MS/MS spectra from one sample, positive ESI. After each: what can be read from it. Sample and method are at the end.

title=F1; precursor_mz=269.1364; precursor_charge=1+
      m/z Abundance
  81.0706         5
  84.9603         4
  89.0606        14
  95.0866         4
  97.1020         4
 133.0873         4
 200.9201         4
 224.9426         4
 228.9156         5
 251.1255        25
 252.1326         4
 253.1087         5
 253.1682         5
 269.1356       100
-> Best ion formula, uncertain: C12H22NaO5+. Retention time: 1.7 min.
Assigned peaks: 269.1356 precursor; 251.1255 C12H20NaO4+; 97.1020 C7H13+; 95.0866 C7H11+; 89.0606 C4H9O2+; 81.0706 C6H9+

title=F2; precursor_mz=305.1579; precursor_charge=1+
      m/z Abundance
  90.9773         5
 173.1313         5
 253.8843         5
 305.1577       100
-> Composition C12H26NaO7+; not identified further. Another ion of the same compound would help confirm this. Retention time: 1.6 min.

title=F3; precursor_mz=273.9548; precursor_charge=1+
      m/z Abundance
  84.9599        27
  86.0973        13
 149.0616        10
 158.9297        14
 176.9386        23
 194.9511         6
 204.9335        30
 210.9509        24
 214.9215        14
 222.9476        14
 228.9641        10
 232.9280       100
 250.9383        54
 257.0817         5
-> Reads as inorganic or metal-containing ion. Retention time: 1.6 min.

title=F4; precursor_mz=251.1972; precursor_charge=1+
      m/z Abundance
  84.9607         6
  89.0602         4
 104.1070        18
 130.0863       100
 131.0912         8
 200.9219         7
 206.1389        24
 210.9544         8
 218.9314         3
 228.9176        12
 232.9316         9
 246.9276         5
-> Neutral losses: C2H7N to 206.1389. By mass alone: 104.1070 C5H14NO+. Possible markers: 104.1070 (choline). Tentative formulas, best first: C11H27N2O4+, score 0.13. Retention time: 1.5 min.

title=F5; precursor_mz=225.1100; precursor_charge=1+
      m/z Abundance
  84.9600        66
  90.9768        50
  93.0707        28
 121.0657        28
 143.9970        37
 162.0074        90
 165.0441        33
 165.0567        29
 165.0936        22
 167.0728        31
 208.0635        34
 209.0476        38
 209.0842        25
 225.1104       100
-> Best ion formula, uncertain: C10H18NaO4+. This scan alone may not settle the call. Some main peaks are unassigned, so the spectrum may be mixed. Retention time: 1.6 min.

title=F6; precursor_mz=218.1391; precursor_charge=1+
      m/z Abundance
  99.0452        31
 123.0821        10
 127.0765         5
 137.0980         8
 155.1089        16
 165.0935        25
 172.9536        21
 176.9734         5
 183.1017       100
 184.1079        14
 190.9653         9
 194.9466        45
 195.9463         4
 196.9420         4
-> Composition C10H20NO4+; not identified further. This scan alone may not settle the call. Retention time: 1.6 min.

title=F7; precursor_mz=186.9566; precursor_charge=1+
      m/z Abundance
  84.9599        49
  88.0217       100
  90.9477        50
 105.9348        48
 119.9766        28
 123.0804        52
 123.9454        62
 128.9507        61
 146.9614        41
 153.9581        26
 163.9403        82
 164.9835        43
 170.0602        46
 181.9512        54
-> Reads as inorganic or metal-containing ion. Retention time: 1.5 min.

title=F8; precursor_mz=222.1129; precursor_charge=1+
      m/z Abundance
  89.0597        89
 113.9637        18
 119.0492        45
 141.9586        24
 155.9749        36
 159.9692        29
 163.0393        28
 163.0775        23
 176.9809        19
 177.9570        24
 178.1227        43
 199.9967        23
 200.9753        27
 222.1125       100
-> C12H16NO3+; most likely C12H15NO3 as [M+H]+. No structure assigned. This scan alone may not settle the call. Retention time: 1.7 min.
Assigned peaks: 222.1125 precursor; 178.1227 C11H16NO+; 163.0393 C9H7O3+; 119.0492 C8H7O+

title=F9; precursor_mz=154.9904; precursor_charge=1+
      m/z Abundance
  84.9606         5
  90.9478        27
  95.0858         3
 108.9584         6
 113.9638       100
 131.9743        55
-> Reads as iron adduct ion (FeC4H7N2O+). Retention time: 1.7 min.

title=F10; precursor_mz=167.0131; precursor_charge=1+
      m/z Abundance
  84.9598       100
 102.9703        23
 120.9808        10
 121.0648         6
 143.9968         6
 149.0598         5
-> Reads as inorganic or metal-containing ion. Retention time: 1.7 min.

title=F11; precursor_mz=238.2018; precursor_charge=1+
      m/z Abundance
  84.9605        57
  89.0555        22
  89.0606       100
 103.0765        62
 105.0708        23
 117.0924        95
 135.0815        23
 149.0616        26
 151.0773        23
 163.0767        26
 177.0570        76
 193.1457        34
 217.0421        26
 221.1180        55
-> No annotation. Retention time: 1.7 min.

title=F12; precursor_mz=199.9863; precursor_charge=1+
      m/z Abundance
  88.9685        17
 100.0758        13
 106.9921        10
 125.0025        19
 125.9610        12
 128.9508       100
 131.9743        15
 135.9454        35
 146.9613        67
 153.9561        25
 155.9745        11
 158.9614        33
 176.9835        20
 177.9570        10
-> Reads as inorganic or metal-containing ion. Retention time: 1.7 min.

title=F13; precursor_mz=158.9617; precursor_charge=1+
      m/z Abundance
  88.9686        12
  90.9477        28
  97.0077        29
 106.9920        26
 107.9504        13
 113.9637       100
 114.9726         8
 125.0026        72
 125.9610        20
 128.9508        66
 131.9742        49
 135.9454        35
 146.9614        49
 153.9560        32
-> Reads as inorganic or metal-containing ion. Retention time: 1.7 min.

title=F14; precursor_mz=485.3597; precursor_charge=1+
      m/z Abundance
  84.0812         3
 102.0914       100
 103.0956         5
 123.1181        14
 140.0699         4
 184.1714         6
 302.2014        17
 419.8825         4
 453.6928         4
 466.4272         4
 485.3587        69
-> Likely CC1(C)CC(OC(=O)CCC(=O)OC2CC(C)(C)N(CCO)C(C)(C)C2)CC(C)(C)N1CCO (C26H48N2O6, [M+H]+). Retention time: 1.6 min.
Assigned peaks: 485.3587 precursor; 140.0699 C7H10NO2+; 123.1181 C9H15+; 102.0914 C5H12NO+
Candidates for C26H48N2O6 [M+H]+, with the chance of each: CC1(C)CC(OC(=O)CCC(=O)OC2CC(C)(C)N(CCO)C(C)(C)C2)CC(C)(C)N1CCO: 71%; CCON1C(C)(C)CC(OC(=O)CCC(=O)OC2CC(C)(C)N(OCC)C(C)(C)C2)CC1(C)C: 4%; something else: 25%

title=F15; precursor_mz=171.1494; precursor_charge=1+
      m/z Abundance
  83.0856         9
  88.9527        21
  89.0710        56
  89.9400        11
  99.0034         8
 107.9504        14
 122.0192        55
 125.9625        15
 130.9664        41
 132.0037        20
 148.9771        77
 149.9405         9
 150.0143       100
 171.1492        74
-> Best ion formula, uncertain: C9H19N2O+. This spectrum alone may not be enough to confirm it. Some main peaks are unassigned, so the spectrum may be mixed. Retention time: 1.7 min.

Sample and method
Organism: Zea mays with Bacillus subtilis
MS platform: Q-Exactive
Preparation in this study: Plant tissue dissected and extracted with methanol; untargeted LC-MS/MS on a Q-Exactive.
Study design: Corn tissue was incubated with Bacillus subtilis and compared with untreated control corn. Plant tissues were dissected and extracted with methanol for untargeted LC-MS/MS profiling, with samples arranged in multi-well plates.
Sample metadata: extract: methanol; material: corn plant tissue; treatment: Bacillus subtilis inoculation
Dataset: Corn-Bacillus Interaction V
